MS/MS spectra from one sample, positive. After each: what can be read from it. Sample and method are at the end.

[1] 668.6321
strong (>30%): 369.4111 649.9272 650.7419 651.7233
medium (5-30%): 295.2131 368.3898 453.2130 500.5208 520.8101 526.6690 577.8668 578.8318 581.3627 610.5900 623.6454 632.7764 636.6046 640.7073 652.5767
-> Best ion formula, uncertain: C45H82NO2+. This scan alone may not settle the call. RT 4398 s.

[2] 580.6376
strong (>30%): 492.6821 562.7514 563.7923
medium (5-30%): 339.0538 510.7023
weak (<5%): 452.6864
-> Reads as inorganic or metal-containing ion. (p = 0.80). RT 4398 s.

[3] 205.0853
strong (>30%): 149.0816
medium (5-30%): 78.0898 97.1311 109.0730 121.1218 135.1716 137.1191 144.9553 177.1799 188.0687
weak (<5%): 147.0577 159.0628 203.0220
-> The ion is C12H13O3+. This scan alone may not settle the call. Much of the strong signal is not assigned to this ion. RT 4392 s.

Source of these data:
Source: Homo sapiens
Acquired on: LTQ Orbitrap Velos
Method: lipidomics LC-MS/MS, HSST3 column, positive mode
Time: 24 h
Treatment: icMERS-CoV infection
Material: primary lung fibroblasts
Dataset: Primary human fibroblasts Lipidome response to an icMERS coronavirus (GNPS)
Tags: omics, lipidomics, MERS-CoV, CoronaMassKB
